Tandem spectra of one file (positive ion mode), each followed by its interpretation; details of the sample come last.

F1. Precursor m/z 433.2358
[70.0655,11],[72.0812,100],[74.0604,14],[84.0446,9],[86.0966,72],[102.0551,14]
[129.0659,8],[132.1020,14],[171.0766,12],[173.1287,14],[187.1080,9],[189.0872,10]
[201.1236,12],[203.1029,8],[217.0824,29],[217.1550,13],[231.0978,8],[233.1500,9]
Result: Fragments with one fitting formula: 129.0659 C5H9N2O2+, 102.0551 C4H8NO2+, 86.0966 C5H12N+, 84.0446 C4H6NO+, 74.0604 C3H8NO+, 72.0812 C4H10N+, 70.0655 C4H8N+. Often a marker: 86.0966 (leucine or isoleucine immonium); isomers are possible. Retention 1.4 min.

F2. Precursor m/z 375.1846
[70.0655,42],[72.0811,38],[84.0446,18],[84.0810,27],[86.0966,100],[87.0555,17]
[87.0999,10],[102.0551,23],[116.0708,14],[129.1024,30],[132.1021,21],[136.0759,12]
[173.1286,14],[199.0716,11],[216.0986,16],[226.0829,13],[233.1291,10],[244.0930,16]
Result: Ion C15H27N4O7+, likely [M+H]+ of C15H26N4O7; structure open. Retention 1.4 min.
Peak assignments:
70.0655 C4H8N+
72.0811 C4H10N+
84.0446 C4H6NO+
84.0810 C5H10N+
86.0966 C5H12N+
87.0555 C3H7N2O+
102.0551 C4H8NO2+
116.0708 C5H10NO2+
129.1024 C6H13N2O+
132.1021 C6H14NO2+
136.0759 C8H10NO+
173.1286 C8H17N2O2+
199.0716 C8H11N2O4+
216.0986 C8H14N3O4+
226.0829 C9H12N3O4+
233.1291 C13H17N2O2+
244.0930 C9H14N3O5+
Chance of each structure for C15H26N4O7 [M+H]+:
Gln-Asp-Ile, CCC(C)C(NC(=O)C(CC(=O)O)NC(=O)C(N)CCC(N)=O)C(=O)O: 0.07
Asn-Glu-Ile, CCC(C)C(NC(=O)C(CCC(=O)O)NC(=O)C(N)CC(N)=O)C(=O)O: 0.03
none of these: 0.90

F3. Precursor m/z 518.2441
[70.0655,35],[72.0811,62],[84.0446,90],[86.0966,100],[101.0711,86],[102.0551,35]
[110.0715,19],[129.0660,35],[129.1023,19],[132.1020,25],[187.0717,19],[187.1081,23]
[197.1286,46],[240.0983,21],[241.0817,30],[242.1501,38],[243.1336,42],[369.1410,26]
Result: Ion C21H36N5O10+, likely [M+H]+ of C21H35N5O10; structure open. Retention 1.4 min.
Peak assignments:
70.0655 C4H8N+
72.0811 C4H10N+
84.0446 C4H6NO+
86.0966 C5H12N+
101.0711 C4H9N2O+
102.0551 C4H8NO2+
110.0715 C5H8N3+
129.0660 C5H9N2O2+
129.1023 C6H13N2O+
132.1020 C6H14NO2+
187.0717 C7H11N2O4+
187.1081 C8H15N2O3+
197.1286 C10H17N2O2+
240.0983 C10H14N3O4+
241.0817 C10H13N2O5+
242.1501 C11H20N3O3+
243.1336 C11H19N2O4+
369.1410 C15H21N4O7+

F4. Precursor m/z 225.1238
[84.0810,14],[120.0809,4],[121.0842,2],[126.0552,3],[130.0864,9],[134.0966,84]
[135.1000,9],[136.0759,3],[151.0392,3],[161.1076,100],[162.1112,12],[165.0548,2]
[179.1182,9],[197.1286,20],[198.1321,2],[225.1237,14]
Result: Ion C11H17N2O3+, likely [M+H]+ of C11H16N2O3; structure open. Class: Carboxylic acids and derivatives. Retention 1.4 min.
Peak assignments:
84.0810 C5H10N+
130.0864 C6H12NO2+ loss of C5H5NO
134.0966 C9H12N+ loss of C2H5NO3
161.1076 C10H13N2+ loss of CH2O2 + H2O
179.1182 C10H15N2O+ loss of CH2O2
197.1286 C10H17N2O2+ loss of CO
225.1237 precursor
Chance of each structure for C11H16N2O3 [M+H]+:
2-amino-6-(2-formylpyrrol-1-yl)hexanoic acid, NC(CCCCn1cccc1C=O)C(=O)O: 0.20
O=CNC(CCCCn1cccc1)C(=O)O (in silico): 0.05
none of these: 0.75

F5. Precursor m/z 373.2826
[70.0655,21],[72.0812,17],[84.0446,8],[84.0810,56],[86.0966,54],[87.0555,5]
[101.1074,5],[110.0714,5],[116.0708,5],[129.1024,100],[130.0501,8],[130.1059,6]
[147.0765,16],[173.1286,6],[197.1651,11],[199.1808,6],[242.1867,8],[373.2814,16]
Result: [M+H]+ of C18H36N4O4; a weak lead is Lys-Ile-Leu, CCC(C)C(NC(=O)C(N)CCCCN)C(=O)NC(CC(C)C)C(=O)O or something close to it. Class: Polypeptides. Retention 1.4 min.
Peak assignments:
70.0655 C4H8N+
72.0812 C4H10N+
84.0446 C4H6NO+
84.0810 C5H10N+
86.0966 C5H12N+
87.0555 C3H7N2O+
101.1074 C5H13N2+
110.0714 C5H8N3+
116.0708 C5H10NO2+
129.1024 C6H13N2O+
130.0501 C5H8NO3+
147.0765 C5H11N2O3+
173.1286 C8H17N2O2+
197.1651 C11H21N2O+
199.1808 C11H23N2O+
242.1867 C12H24N3O2+
373.2814 precursor

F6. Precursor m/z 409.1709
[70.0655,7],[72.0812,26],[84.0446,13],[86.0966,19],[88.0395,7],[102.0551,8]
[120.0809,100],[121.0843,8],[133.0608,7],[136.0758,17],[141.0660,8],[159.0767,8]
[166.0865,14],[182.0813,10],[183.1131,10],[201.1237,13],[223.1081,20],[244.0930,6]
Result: Ion C18H25N4O7+, likely [M+H]+ of C18H24N4O7; structure open. Retention 1.3 min.
Peak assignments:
70.0655 C4H8N+
72.0812 C4H10N+
84.0446 C4H6NO+
86.0966 C5H12N+
88.0395 C3H6NO2+
102.0551 C4H8NO2+
133.0608 C4H9N2O3+
136.0758 C8H10NO+
141.0660 C6H9N2O2+
159.0767 C6H11N2O3+
166.0865 C9H12NO2+
182.0813 C9H12NO3+
183.1131 C9H15N2O2+
201.1237 C9H17N2O3+
223.1081 C11H15N2O3+
244.0930 C9H14N3O5+

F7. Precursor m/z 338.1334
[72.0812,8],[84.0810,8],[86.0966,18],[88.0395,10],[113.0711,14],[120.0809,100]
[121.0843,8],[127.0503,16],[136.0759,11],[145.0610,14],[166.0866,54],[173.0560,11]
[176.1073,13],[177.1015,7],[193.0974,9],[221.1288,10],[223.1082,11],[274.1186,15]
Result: [M+H]+ of C15H19N3O6; probably Gly-Asp-Phe, NCC(=O)NC(CC(=O)O)C(=O)NC(Cc1ccccc1)C(=O)O or a near isomer. Class: Carboxylic acids and derivatives. Retention 1.4 min.
Peak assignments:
72.0812 C4H10N+
84.0810 C5H10N+
86.0966 C5H12N+
88.0395 C3H6NO2+
113.0711 C5H9N2O+
127.0503 C5H7N2O2+
136.0759 C8H10NO+
145.0610 C5H9N2O3+
166.0866 C9H12NO2+
173.0560 C6H9N2O4+
176.1073 C11H14NO+
177.1015 C10H13N2O+
193.0974 C10H13N2O2+
221.1288 C12H17N2O2+
223.1082 C11H15N2O3+
274.1186 C14H16N3O3+ loss of CH2O2 + H2O
Chance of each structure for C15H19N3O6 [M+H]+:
Gly-Asp-Phe, NCC(=O)NC(CC(=O)O)C(=O)NC(Cc1ccccc1)C(=O)O: 0.70
none of these: 0.30

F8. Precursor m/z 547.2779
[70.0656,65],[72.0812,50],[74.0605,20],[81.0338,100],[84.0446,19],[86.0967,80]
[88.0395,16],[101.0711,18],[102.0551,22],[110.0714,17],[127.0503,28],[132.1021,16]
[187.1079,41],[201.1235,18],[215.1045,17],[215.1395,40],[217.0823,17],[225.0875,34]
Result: Fragments with one fitting formula: 127.0503 C5H7N2O2+, 102.0551 C4H8NO2+, 101.0711 C4H9N2O+, 88.0395 C3H6NO2+, 86.0967 C5H12N+, 84.0446 C4H6NO+, 81.0338 C5H5O+, 74.0605 C3H8NO+, 72.0812 C4H10N+, 70.0656 C4H8N+. Often a marker: 86.0967 (leucine or isoleucine immonium), 84.0446 (glutamate or glutamine fragment), 70.0656 (proline immonium); isomers are possible. Retention 1.4 min.

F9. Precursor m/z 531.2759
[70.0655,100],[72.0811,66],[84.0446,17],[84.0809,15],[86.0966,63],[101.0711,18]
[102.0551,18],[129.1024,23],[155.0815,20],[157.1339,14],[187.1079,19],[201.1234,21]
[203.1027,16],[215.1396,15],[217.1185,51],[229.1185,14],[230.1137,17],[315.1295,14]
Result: Ion C22H39N6O9+, likely [M+H]+ of C22H38N6O9; structure open. Class: Polypeptides. This scan alone may not settle the call. Retention 1.5 min.
Peak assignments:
70.0655 C4H8N+
72.0811 C4H10N+
84.0446 C4H6NO+
84.0809 C5H10N+
86.0966 C5H12N+
101.0711 C4H9N2O+
102.0551 C4H8NO2+
129.1024 C6H13N2O+
155.0815 C7H11N2O2+
157.1339 C8H17N2O+
187.1079 C8H15N2O3+
201.1234 C9H17N2O3+
203.1027 C8H15N2O4+
215.1396 C10H19N2O3+
230.1137 C9H16N3O4+
315.1295 C12H19N4O6+

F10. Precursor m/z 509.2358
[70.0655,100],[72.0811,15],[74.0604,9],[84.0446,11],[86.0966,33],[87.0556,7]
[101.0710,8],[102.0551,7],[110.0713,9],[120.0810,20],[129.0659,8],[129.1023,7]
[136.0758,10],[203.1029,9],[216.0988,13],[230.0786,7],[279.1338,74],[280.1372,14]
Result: Fragments with one fitting formula: 129.0659 C5H9N2O2+, 102.0551 C4H8NO2+, 101.0710 C4H9N2O+, 87.0556 C3H7N2O+, 86.0966 C5H12N+, 84.0446 C4H6NO+, 74.0604 C3H8NO+, 72.0811 C4H10N+, 70.0655 C4H8N+. Often a marker: 86.0966 (leucine or isoleucine immonium), 70.0655 (proline immonium); isomers are possible. Retention 1.4 min.

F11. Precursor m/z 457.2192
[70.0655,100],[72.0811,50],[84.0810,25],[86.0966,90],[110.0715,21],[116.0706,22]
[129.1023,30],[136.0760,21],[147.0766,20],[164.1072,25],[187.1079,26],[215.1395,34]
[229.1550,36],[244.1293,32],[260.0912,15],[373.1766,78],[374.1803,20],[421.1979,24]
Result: Ion formula probably C21H33N2O9+. This scan alone may not settle the call. Retention 1.4 min.
Peak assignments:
70.0655 C4H8N+
72.0811 C4H10N+
84.0810 C5H10N+
86.0966 C5H12N+
116.0706 C5H10NO2+
129.1023 C6H13N2O+
136.0760 C8H10NO+
147.0766 C5H11N2O3+
164.1072 C10H14NO+
187.1079 C8H15N2O3+
215.1395 C10H19N2O3+
229.1550 C11H21N2O3+
373.1766 C20H25N2O5+ loss of CH8O4
421.1979 C21H29N2O7+ loss of 2 H2O

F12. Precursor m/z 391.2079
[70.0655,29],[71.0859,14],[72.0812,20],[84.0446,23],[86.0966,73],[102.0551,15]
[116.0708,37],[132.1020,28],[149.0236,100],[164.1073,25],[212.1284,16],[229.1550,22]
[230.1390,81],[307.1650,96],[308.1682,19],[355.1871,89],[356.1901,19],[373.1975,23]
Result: Ion C17H31N2O8+, likely [M+H]+ of C17H30N2O8; structure open. Class: Carboxylic acids and derivatives. This scan alone may not settle the call. Retention 1.4 min.
Peak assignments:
70.0655 C4H8N+
71.0859 C5H11+
72.0812 C4H10N+
84.0446 C4H6NO+
86.0966 C5H12N+
102.0551 C4H8NO2+
116.0708 C5H10NO2+
132.1020 C6H14NO2+
149.0236 C8H5O3+
164.1073 C10H14NO+
212.1284 C11H18NO3+
229.1550 C11H21N2O3+
230.1390 C11H20NO4+
307.1650 C16H23N2O4+ loss of CH8O4
355.1871 C17H27N2O6+ loss of 2 H2O
373.1975 C17H29N2O7+ loss of H2O
Chance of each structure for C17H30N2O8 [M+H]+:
CC(C)CC(NCC(=O)C(O)C(O)C(O)CO)C(=O)N1CCCC1C(=O)O (in silico): 0.12
none of these: 0.88

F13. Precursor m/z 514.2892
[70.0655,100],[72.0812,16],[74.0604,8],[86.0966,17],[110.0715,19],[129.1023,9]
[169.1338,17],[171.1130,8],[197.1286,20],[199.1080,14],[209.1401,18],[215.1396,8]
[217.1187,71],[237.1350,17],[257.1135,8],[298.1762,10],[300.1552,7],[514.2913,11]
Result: Ion C23H40N5O8+, likely [M+H]+ of C23H39N5O8; structure open. This scan alone may not settle the call. Retention 1.4 min.
Peak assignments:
70.0655 C4H8N+
72.0812 C4H10N+
74.0604 C3H8NO+
86.0966 C5H12N+
110.0715 C5H8N3+
129.1023 C6H13N2O+
169.1338 C9H17N2O+
171.1130 C8H15N2O2+
197.1286 C10H17N2O2+
199.1080 C9H15N2O3+
209.1401 C10H17N4O+
215.1396 C10H19N2O3+
217.1187 C9H17N2O4+
237.1350 C11H17N4O2+
257.1135 C11H17N2O5+
298.1762 C14H24N3O4+
300.1552 C13H22N3O5+
514.2913 precursor
Chance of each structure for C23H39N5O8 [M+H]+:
CC(C)C(N)C(=O)N1CCCC1C(=O)NC(C(=O)N1CCCC1C(=O)NC(C(=O)O)C(C)O)C(C)O (in silico): 0.15
none of these: 0.85

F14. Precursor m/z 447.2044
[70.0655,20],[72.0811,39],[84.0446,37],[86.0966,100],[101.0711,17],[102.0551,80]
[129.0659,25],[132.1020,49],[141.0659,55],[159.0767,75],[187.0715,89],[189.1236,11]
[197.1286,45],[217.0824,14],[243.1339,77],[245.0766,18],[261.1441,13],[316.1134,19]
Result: Fragments with one fitting formula: 141.0659 C6H9N2O2+, 129.0659 C5H9N2O2+, 102.0551 C4H8NO2+, 101.0711 C4H9N2O+, 86.0966 C5H12N+, 84.0446 C4H6NO+, 72.0811 C4H10N+, 70.0655 C4H8N+. Often a marker: 86.0966 (leucine or isoleucine immonium), 84.0446 (glutamate or glutamine fragment), 70.0655 (proline immonium); isomers are possible. Retention 1.5 min.

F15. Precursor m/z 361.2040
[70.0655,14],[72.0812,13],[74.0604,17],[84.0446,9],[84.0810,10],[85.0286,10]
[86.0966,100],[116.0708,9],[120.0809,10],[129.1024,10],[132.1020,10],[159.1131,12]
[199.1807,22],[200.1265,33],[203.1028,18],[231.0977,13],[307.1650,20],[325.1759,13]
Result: Fragments with one fitting formula: 116.0708 C5H10NO2+, 86.0966 C5H12N+, 85.0286 C4H5O2+, 84.0810 C5H10N+, 84.0446 C4H6NO+, 74.0604 C3H8NO+, 72.0812 C4H10N+, 70.0655 C4H8N+. Often a marker: 86.0966 (leucine or isoleucine immonium); isomers are possible. Retention 1.4 min.

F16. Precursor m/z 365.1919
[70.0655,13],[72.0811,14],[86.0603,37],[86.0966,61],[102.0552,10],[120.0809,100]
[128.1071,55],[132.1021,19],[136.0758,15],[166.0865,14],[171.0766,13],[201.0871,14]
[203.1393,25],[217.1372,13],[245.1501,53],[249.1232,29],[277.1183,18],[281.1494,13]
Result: Ion formula probably C15H29N2O8+. The call may need more than this one scan. Retention 1.4 min.
Peak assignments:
70.0655 C4H8N+
72.0811 C4H10N+
86.0603 C4H8NO+
86.0966 C5H12N+
102.0552 C4H8NO2+
128.1071 C7H14NO+
132.1021 C6H14NO2+
136.0758 C8H10NO+
166.0865 C9H12NO2+
171.0766 C7H11N2O3+
201.0871 C8H13N2O4+
203.1393 C9H19N2O3+
245.1501 C11H21N2O4+
249.1232 C13H17N2O3+
277.1183 C14H17N2O4+ loss of CH12O4
281.1494 C14H21N2O4+ loss of CH8O4

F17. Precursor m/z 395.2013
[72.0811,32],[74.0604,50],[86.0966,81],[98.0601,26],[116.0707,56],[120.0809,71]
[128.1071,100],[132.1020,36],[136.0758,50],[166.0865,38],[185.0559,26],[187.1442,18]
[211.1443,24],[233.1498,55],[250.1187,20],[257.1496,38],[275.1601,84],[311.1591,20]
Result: Ion formula probably C16H31N2O9+. Retention 1.4 min.
Peak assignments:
72.0811 C4H10N+
74.0604 C3H8NO+
86.0966 C5H12N+
98.0601 C5H8NO+
116.0707 C5H10NO2+
128.1071 C7H14NO+
132.1020 C6H14NO2+
136.0758 C8H10NO+
166.0865 C9H12NO2+
185.0559 C7H9N2O4+
187.1442 C9H19N2O2+
211.1443 C11H19N2O2+
233.1498 C10H21N2O4+
250.1187 C14H18O4+•
257.1496 C12H21N2O4+
275.1601 C12H23N2O5+
311.1591 C15H23N2O5+ loss of CH8O4

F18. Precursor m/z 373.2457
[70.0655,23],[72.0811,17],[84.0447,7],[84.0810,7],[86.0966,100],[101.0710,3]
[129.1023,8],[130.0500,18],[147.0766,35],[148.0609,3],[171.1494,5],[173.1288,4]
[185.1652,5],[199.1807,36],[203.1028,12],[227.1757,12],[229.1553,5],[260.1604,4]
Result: [M+H]+ of C17H32N4O5; a weak lead is Ile-Ile-Gln, CCC(C)C(N)C(=O)NC(C(=O)NC(CCC(N)=O)C(=O)O)C(C)CC or something close to it. Retention 1.4 min.
Peak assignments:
70.0655 C4H8N+
72.0811 C4H10N+
84.0447 C4H6NO+
84.0810 C5H10N+
86.0966 C5H12N+
129.1023 C6H13N2O+
130.0500 C5H8NO3+
147.0766 C5H11N2O3+
171.1494 C9H19N2O+
185.1652 C10H21N2O+
199.1807 C11H23N2O+
203.1028 C8H15N2O4+
227.1757 C12H23N2O2+
229.1553 C11H21N2O3+
260.1604 C11H22N3O4+
Chance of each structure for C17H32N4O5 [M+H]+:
Ile-Ile-Gln, CCC(C)C(N)C(=O)NC(C(=O)NC(CCC(N)=O)C(=O)O)C(C)CC: 0.12
Ile-Leu-Gln, CCC(C)C(N)C(=O)NC(CC(C)C)C(=O)NC(CCC(N)=O)C(=O)O: 0.04
Leu-Leu-Gln, CC(C)CC(N)C(=O)NC(CC(C)C)C(=O)NC(CCC(N)=O)C(=O)O: 0.03
none of these: 0.81

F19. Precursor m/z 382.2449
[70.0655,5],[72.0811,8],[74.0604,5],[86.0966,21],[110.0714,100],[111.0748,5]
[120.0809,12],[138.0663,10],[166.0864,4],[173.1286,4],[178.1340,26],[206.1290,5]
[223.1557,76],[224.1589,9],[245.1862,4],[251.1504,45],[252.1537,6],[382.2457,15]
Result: [M+H]+ of C18H31N5O4; a weak lead is CCC(C)C(NC(=O)C(NC(=O)C(N)Cc1cnc[nH]1)C(C)CC)C(=O)O or something close to it. Class: Polypeptides. Retention 1.4 min.
Peak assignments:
70.0655 C4H8N+
72.0811 C4H10N+
74.0604 C3H8NO+
86.0966 C5H12N+
110.0714 C5H8N3+
138.0663 C6H8N3O+
166.0864 C9H12NO2+
173.1286 C8H17N2O2+
178.1340 C10H16N3+
206.1290 C11H16N3O+
223.1557 C11H19N4O+
245.1862 C12H25N2O3+
251.1504 C12H19N4O2+
382.2457 precursor
Chance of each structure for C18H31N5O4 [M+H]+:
CC(C)CC(NC(=O)C(CC(C)C)NC(=O)C(N)Cc1cnc[nH]1)C(=O)O: 0.16
CCC(C)C(NC(=O)C(CC(C)C)NC(=O)C(N)Cc1cnc[nH]1)C(=O)O: 0.08
CCC(C)C(NC(=O)C(NC(=O)C(N)Cc1cnc[nH]1)C(C)CC)C(=O)O: 0.08
CCC(C)C(NC(=O)C(N)Cc1cnc[nH]1)C(=O)NC(CC(C)C)C(=O)O: 0.06
none of these: 0.62

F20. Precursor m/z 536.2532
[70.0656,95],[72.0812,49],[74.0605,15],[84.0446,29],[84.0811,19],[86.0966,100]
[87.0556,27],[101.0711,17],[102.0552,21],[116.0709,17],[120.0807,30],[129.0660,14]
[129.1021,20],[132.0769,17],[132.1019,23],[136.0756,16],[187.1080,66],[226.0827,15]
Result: Ion formula probably C21H38N5O11+. This ion alone may not settle the call. Retention 1.3 min.
Peak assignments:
70.0656 C4H8N+
72.0812 C4H10N+
74.0605 C3H8NO+
84.0446 C4H6NO+
84.0811 C5H10N+
86.0966 C5H12N+
87.0556 C3H7N2O+
101.0711 C4H9N2O+
102.0552 C4H8NO2+
116.0709 C5H10NO2+
129.0660 C5H9N2O2+
129.1021 C6H13N2O+
132.0769 C4H10N3O2+
132.1019 C6H14NO2+
136.0756 C8H10NO+
187.1080 C8H15N2O3+
226.0827 C9H12N3O4+

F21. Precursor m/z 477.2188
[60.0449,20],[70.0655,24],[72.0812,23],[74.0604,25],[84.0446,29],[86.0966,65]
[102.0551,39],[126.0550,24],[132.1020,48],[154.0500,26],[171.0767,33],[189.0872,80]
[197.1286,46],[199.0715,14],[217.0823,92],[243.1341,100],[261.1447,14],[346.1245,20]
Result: Ion formula probably C19H33N4O10+. Retention 1.5 min.
Peak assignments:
60.0449 C2H6NO+
70.0655 C4H8N+
72.0812 C4H10N+
74.0604 C3H8NO+
84.0446 C4H6NO+
86.0966 C5H12N+
102.0551 C4H8NO2+
126.0550 C6H8NO2+
132.1020 C6H14NO2+
154.0500 C7H8NO3+
171.0767 C7H11N2O3+
189.0872 C7H13N2O4+
197.1286 C10H17N2O2+
199.0715 C8H11N2O4+
217.0823 C8H13N2O5+
243.1341 C11H19N2O4+
261.1447 C11H21N2O5+
346.1245 C13H20N3O8+

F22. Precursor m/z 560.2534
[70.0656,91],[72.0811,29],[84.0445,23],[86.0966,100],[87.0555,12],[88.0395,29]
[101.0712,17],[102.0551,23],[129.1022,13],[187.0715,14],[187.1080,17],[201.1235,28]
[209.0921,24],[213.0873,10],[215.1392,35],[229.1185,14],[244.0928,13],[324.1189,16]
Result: Ion formula probably C23H38N5O11+. Retention 1.3 min.
Peak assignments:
70.0656 C4H8N+
72.0811 C4H10N+
84.0445 C4H6NO+
86.0966 C5H12N+
87.0555 C3H7N2O+
88.0395 C3H6NO2+
101.0712 C4H9N2O+
102.0551 C4H8NO2+
129.1022 C6H13N2O+
187.0715 C7H11N2O4+
187.1080 C8H15N2O3+
201.1235 C9H17N2O3+
209.0921 C10H13N2O3+
213.0873 C9H13N2O4+
215.1392 C10H19N2O3+
229.1185 C10H17N2O4+
244.0928 C9H14N3O5+
324.1189 C14H18N3O6+

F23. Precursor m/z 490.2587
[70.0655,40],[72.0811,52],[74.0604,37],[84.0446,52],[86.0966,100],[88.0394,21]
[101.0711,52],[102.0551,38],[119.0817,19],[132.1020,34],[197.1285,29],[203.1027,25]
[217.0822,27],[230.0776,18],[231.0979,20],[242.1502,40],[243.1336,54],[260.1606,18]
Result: Fragments with one fitting formula: 119.0817 C4H11N2O2+, 102.0551 C4H8NO2+, 101.0711 C4H9N2O+, 88.0394 C3H6NO2+, 86.0966 C5H12N+, 84.0446 C4H6NO+, 74.0604 C3H8NO+, 72.0811 C4H10N+, 70.0655 C4H8N+. Often a marker: 86.0966 (leucine or isoleucine immonium), 84.0446 (glutamate or glutamine fragment), 70.0655 (proline immonium); isomers are possible. Candidate ion formulas, none certain: C22H40N3O7S+, score 0.12. Retention 1.4 min.

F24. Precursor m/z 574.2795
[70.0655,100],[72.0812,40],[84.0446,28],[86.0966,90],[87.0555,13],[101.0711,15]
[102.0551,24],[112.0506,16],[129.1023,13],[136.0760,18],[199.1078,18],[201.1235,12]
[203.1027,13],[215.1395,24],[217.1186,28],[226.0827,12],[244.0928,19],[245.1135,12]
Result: Fragments with one fitting formula: 136.0760 C8H10NO+, 102.0551 C4H8NO2+, 101.0711 C4H9N2O+, 87.0555 C3H7N2O+, 86.0966 C5H12N+, 84.0446 C4H6NO+, 72.0812 C4H10N+, 70.0655 C4H8N+. Often a marker: 136.0760 (tyrosine immonium), 86.0966 (leucine or isoleucine immonium), 84.0446 (glutamate or glutamine fragment); isomers are possible. Retention 1.4 min.

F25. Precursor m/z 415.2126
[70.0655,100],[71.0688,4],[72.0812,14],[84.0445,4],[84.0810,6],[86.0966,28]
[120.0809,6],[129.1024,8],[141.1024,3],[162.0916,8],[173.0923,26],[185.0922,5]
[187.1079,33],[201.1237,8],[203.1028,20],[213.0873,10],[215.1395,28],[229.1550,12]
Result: Fragments with one fitting formula: 86.0966 C5H12N+, 84.0810 C5H10N+, 72.0812 C4H10N+, 70.0655 C4H8N+. Often a marker: 86.0966 (leucine or isoleucine immonium), 70.0655 (proline immonium); isomers are possible. Retention 1.4 min.

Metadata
Source: Mus musculus
MS platform: Q Exactive
Preparation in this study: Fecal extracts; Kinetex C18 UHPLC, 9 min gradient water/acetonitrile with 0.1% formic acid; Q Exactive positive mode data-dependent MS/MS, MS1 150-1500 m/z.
Material: feces
Strain: C57BL/6N
Method: C18 UHPLC, Q Exactive, positive mode
Data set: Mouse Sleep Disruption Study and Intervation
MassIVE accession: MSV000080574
